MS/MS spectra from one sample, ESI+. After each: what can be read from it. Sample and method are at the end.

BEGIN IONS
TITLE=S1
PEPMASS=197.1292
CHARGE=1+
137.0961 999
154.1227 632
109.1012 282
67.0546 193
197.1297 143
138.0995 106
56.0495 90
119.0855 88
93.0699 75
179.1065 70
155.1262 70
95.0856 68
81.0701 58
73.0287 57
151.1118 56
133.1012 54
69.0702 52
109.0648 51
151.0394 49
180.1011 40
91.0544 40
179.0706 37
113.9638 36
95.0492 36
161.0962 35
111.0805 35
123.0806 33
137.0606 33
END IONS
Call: Likely formula C10H16N2O2 ([M+H]+, ion C10H17N2O2+). A better scan would help confirm this. Estimated probability 0.75. Retention 2.0 min.
Assigned peaks: 56.0495: C3H6N+; 67.0546: C5H7+; 69.0702: C5H9+; 73.0287: C3H5O2+; 81.0701: C6H9+; 93.0699: C7H9+; 95.0856: C7H11+; 109.0648: C7H9O+; 109.1012: C8H13+; 119.0855: C9H11+; 137.0961: C9H13O+; 154.1227: C9H16NO+; 180.1011: C10H14NO2+; 197.1297: precursor

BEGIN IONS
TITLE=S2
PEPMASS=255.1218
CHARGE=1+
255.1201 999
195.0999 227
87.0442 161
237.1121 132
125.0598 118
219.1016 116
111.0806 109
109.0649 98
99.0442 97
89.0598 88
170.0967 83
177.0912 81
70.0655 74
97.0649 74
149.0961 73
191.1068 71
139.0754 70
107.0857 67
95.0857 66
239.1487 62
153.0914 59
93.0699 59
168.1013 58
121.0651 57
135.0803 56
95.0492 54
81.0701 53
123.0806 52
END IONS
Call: Mass differences fit H2O to 237.1121, 2 H2O to 219.1016, C2H4O2 to 195.0999, C6H10O4 to 109.0649. Small ions: 107.0857 C8H11+, 95.0857 C7H11+, 93.0699 C7H9+, 89.0598 C4H9O2+, 87.0442 C4H7O2+, 81.0701 C6H9+, 70.0655 C4H8N+. Retention 1.9 min.

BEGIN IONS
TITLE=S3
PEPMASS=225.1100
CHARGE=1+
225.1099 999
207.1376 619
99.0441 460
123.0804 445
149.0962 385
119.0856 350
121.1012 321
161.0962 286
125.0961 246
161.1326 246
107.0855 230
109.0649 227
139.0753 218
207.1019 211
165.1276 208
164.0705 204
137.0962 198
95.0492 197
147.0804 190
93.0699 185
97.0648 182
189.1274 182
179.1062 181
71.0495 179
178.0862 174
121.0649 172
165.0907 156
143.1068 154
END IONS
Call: Tentative composition C10H18NaO4+. The call may need more than this one scan. Estimated probability 0.65. Retention 2.0 min.
Assigned peaks: 71.0495: C4H7O+; 93.0699: C7H9+; 95.0492: C6H7O+; 97.0648: C6H9O+; 99.0441: C5H7O2+; 107.0855: C8H11+; 109.0649: C7H9O+; 119.0856: C9H11+; 121.0649: C8H9O+; 121.1012: C9H13+; 123.0804: C8H11O+; 125.0961: C8H13O+; 137.0962: C9H13O+; 139.0753: C8H11O2+; 143.1068: C8H15O2+; 147.0804: C10H11O+; 149.0962: C10H13O+; 165.0907: C10H13O2+; 225.1099: precursor

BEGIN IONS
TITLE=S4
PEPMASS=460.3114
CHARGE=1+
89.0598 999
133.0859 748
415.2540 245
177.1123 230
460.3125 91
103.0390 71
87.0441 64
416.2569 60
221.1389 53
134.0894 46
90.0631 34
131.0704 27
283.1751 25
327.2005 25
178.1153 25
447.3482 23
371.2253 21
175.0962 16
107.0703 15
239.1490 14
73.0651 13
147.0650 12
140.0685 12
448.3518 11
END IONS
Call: [M+NH4]+ of C20H42O10; best candidate, uncertain: PEG-10EO, CCOCCOCCOCCOCCOCCOCCOCCOCCOCCO. Class: Organooxygen compounds. Estimated probability 0.55. Retention 1.9 min.
Candidates for C20H42O10 [M+NH4]+, with the chance of each: PEG-10EO, CCOCCOCCOCCOCCOCCOCCOCCOCCOCCO (0.55); something else (0.45)
Assigned peaks: 87.0441: C4H7O2+; 89.0598: C4H9O2+; 103.0390: C4H7O3+; 133.0859: C6H13O3+; 177.1123: C8H17O4+; 221.1389: C10H21O5+; 415.2540: C18H39O10+; 460.3125: precursor

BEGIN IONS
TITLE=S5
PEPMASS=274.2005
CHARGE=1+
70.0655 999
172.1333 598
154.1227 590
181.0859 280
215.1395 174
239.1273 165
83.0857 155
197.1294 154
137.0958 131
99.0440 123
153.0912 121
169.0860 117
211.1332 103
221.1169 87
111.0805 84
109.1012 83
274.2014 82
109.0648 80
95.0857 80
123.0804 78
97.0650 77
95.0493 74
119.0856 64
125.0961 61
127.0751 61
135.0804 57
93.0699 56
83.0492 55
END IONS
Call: Likely formula C14H27NO4 ([M+H]+, ion C14H28NO4+). Estimated probability 0.76. Retention 1.9 min.
Assigned peaks: 70.0655: C4H8N+; 83.0492: C5H7O+; 83.0857: C6H11+; 93.0699: C7H9+; 95.0493: C6H7O+; 95.0857: C7H11+; 97.0650: C6H9O+; 99.0440: C5H7O2+; 109.0648: C7H9O+; 109.1012: C8H13+; 111.0805: C7H11O+; 119.0856: C9H11+; 123.0804: C8H11O+; 125.0961: C8H13O+; 127.0751: C7H11O2+; 135.0804: C9H11O+; 137.0958: C9H13O+; 154.1227: C9H16NO+; 172.1333: C9H18NO2+; 211.1332: C12H19O3+; 274.2014: precursor

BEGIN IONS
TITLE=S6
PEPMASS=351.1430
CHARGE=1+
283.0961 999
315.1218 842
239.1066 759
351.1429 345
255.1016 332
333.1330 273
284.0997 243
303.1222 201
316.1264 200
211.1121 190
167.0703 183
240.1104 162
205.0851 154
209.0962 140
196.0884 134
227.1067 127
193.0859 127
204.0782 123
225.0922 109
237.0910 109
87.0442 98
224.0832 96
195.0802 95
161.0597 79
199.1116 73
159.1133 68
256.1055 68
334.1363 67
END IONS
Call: Mass differences fit H2O to 333.1330, 2 H2O to 315.1218, C6H10O4 to 205.0851. Small ions: 87.0442 C4H7O2+. Retention 1.9 min.

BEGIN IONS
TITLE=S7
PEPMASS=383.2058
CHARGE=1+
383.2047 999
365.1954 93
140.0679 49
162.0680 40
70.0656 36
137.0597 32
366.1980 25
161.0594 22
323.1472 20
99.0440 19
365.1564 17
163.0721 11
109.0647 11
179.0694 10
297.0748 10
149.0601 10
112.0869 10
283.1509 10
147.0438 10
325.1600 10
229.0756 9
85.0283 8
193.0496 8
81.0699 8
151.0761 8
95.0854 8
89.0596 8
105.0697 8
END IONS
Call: Mass differences fit H2O to 365.1954. Small ions: 105.0697 C8H9+, 95.0854 C7H11+, 89.0596 C4H9O2+, 85.0283 C4H5O2+, 81.0699 C6H9+, 70.0656 C4H8N+. Retention 1.9 min.

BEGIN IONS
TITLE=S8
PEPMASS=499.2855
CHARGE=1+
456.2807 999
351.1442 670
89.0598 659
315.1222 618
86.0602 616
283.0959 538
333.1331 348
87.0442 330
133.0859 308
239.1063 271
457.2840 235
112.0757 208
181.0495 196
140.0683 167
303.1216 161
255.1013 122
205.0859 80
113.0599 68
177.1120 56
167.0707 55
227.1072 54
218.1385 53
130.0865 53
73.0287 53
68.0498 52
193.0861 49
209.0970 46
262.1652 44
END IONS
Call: Mass differences fit HNCO to 456.2807. Small ions: 89.0598 C4H9O2+, 87.0442 C4H7O2+, 86.0602 C4H8NO+, 73.0287 C3H5O2+, 68.0498 C4H6N+. Retention 1.9 min.

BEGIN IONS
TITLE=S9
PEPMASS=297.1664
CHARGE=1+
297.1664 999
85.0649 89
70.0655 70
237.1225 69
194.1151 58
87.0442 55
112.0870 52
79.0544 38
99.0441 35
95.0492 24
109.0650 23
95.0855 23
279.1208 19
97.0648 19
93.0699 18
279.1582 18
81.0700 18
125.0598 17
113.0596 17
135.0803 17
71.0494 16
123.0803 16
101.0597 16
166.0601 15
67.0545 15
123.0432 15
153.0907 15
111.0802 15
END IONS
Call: Small ions: 95.0855 C7H11+, 93.0699 C7H9+, 87.0442 C4H7O2+, 81.0700 C6H9+, 79.0544 C6H7+, 70.0655 C4H8N+, 67.0545 C5H7+. Retention 1.9 min.

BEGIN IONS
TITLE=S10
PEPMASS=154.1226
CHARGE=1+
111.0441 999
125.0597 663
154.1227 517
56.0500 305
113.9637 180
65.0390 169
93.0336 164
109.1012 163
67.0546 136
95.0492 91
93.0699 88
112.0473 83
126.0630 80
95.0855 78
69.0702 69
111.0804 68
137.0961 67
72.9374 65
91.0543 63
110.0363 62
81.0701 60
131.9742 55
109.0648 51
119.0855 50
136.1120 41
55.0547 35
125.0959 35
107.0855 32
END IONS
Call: Composition C9H16NO+; not identified further. Some main peaks are unassigned, so the spectrum may be mixed. Retention 1.9 min.

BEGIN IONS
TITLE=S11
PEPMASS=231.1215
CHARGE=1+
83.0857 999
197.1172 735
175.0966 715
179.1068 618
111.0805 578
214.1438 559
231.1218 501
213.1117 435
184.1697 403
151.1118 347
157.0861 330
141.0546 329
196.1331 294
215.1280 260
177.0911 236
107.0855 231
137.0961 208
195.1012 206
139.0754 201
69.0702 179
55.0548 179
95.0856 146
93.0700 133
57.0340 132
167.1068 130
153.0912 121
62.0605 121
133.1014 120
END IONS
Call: Likely formula C11H18O5 ([M+H]+, ion C11H19O5+). Estimated probability 0.82. Retention 1.9 min.
Candidates for C11H18O5 [M+H]+, with the chance of each: 8-(oxiran-2-ylmethoxy)-8-oxooctanoic acid, O=C(O)CCCCCCC(=O)OCC1CO1 (0.28); something else (0.72)
Assigned peaks: 55.0548: C4H7+; 57.0340: C3H5O+; 69.0702: C5H9+; 83.0857: C6H11+; 93.0700: C7H9+; 95.0856: C7H11+; 107.0855: C8H11+; 111.0805: C7H11O+; 133.1014: C10H13+; 137.0961: C9H13O+; 139.0754: C8H11O2+; 141.0546: C7H9O3+; 151.1118: C10H15O+; 153.0912: C9H13O2+; 157.0861: C8H13O3+; 167.1068: C10H15O2+; 175.0966: C8H15O4+; 177.0911: C11H13O2+; 195.1012: C11H15O3+; 213.1117: C11H17O4+; 231.1218: precursor

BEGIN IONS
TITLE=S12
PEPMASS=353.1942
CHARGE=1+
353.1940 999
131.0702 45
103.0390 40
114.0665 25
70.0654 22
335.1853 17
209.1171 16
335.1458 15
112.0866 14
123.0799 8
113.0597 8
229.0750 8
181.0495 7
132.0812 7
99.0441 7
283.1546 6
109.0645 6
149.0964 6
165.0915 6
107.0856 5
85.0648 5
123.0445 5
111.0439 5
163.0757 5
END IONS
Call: Mass differences fit H2O to 335.1853. Small ions: 132.0812 C9H10N+, 123.0445 C7H7O2+, 107.0856 C8H11+, 103.0390 C4H7O3+, 70.0654 C4H8N+. Retention 1.9 min.

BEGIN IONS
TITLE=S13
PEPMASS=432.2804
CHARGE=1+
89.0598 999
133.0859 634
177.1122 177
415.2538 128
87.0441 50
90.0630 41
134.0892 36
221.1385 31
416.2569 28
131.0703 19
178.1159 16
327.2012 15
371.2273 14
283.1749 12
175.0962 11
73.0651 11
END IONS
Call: [M+NH4]+ of C18H38O10, probably Nonaethylene glycol, OCCOCCOCCOCCOCCOCCOCCOCCOCCO. Class: Organooxygen compounds. Estimated probability 0.88. Retention 1.9 min.
Candidates for C18H38O10 [M+NH4]+, with the chance of each: Nonaethylene glycol, OCCOCCOCCOCCOCCOCCOCCOCCOCCO (0.88); something else (0.12)
Assigned peaks: 87.0441: C4H7O2+; 89.0598: C4H9O2+ from *CCOCCO; 133.0859: C6H13O3+ from *CCOCCOCCO; 177.1122: C8H17O4+ from *CCOCCOCCOCCO; 415.2538: C18H39O10+

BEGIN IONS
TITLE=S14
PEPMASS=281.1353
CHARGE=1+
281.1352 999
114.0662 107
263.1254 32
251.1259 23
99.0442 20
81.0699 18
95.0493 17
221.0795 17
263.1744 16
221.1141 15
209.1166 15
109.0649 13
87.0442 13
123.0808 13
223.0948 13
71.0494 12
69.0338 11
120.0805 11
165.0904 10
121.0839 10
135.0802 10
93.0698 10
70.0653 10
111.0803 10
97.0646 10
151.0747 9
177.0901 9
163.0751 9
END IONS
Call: Likely formula C13H22O5 ([M+Na]+, ion C13H22NaO5+). A better scan would help confirm this. Estimated probability 0.75. Retention 2.0 min.
Assigned peaks: 69.0338: C4H5O+; 71.0494: C4H7O+; 81.0699: C6H9+; 87.0442: C4H7O2+; 93.0698: C7H9+; 95.0493: C6H7O+; 97.0646: C6H9O+; 99.0442: C5H7O2+; 109.0649: C7H9O+; 111.0803: C7H11O+; 123.0808: C8H11O+; 135.0802: C9H11O+; 151.0747: C9H11O2+; 163.0751: C10H11O2+; 165.0904: C10H13O2+; 177.0901: C11H13O2+; 209.1166: C12H17O3+; 221.0795: C10H14NaO4+; 221.1141: C11H18NaO3+; 223.0948: C10H16NaO4+; 251.1259: C12H20NaO4+; 263.1254: C13H20NaO4+; 281.1352: precursor

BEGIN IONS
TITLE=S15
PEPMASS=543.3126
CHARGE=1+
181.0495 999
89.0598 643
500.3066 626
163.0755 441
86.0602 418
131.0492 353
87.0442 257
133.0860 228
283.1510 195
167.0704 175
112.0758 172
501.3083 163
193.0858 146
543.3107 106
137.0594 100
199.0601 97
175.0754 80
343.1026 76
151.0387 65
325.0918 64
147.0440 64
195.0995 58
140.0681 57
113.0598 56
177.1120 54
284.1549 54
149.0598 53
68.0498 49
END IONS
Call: Mass differences fit HNCO to 500.3066. Small ions: 89.0598 C4H9O2+, 87.0442 C4H7O2+, 86.0602 C4H8NO+. Retention 1.9 min.

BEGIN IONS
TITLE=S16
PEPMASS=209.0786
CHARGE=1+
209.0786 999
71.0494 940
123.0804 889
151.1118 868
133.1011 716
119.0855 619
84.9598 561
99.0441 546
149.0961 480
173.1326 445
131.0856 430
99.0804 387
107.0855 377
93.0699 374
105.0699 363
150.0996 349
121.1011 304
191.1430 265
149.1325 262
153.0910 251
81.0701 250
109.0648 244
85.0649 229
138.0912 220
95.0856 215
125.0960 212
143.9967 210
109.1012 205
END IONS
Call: Small ions: 109.1012 C8H13+, 107.0855 C8H11+, 95.0856 C7H11+, 93.0699 C7H9+, 81.0701 C6H9+. Retention 1.9 min.

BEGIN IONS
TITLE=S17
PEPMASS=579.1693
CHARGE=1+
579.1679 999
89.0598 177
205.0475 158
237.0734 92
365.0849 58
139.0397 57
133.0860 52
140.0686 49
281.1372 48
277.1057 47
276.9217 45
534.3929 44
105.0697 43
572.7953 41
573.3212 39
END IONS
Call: Tentative composition C27H31O14+. Estimated probability 0.61. Retention 1.9 min.
Assigned peaks: 89.0598: C4H9O2+; 105.0697: C8H9+; 133.0860: C6H13O3+; 139.0397: C7H7O3+; 277.1057: C15H17O5+; 281.1372: C15H21O5+; 365.0849: C17H17O9+; 579.1679: precursor

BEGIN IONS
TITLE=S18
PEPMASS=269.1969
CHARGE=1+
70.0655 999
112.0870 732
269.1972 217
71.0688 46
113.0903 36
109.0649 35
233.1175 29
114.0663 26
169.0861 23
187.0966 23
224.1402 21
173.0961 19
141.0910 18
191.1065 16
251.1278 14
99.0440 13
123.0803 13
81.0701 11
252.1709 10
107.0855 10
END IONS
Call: Tentative composition C13H25N4O2+. Estimated probability 0.71. Retention 1.9 min.
Assigned peaks: 70.0655: C4H8N+; 112.0870: C5H10N3+; 269.1972: precursor

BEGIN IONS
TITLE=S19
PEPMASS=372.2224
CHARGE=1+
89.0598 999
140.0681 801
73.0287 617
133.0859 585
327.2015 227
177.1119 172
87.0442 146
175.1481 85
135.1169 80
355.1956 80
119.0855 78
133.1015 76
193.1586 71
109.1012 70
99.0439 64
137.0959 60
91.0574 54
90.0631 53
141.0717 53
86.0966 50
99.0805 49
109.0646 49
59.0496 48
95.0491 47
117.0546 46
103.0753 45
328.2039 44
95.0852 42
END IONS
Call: Likely formula C15H30O9 ([M+NH4]+, ion C15H34NO9+). Estimated probability 0.77. Retention 2.0 min.
Candidates for C15H30O9 [M+NH4]+, with the chance of each: O=C(O)CCOCCOCCOCCOCCOCCOCCO (0.13); O=COCCOCCOCCOCCOCCOCCOCCO (in silico) (0.05); something else (0.82)
Assigned peaks: 59.0496: C3H7O+; 73.0287: C3H5O2+; 87.0442: C4H7O2+; 89.0598: C4H9O2+; 95.0491: C6H7O+; 95.0852: C7H11+; 99.0439: C5H7O2+; 99.0805: C6H11O+; 103.0753: C5H11O2+; 109.0646: C7H9O+; 109.1012: C8H13+; 117.0546: C5H9O3+; 119.0855: C9H11+; 133.0859: C6H13O3+; 133.1015: C10H13+; 135.1169: C10H15+; 137.0959: C9H13O+; 175.1481: C13H19+; 177.1119: C8H17O4+; 193.1586: C13H21O+; 327.2015: C14H31O8+; 355.1956: C15H31O9+

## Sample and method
Sample origin: Homo sapiens
Instrument: Q Exactive
Method: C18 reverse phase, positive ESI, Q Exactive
Material: oral cavity swab
Extract: ethanol-water (9:1)
Time: day 2
Keywords: SEED, untargeted metabolomics, fecal
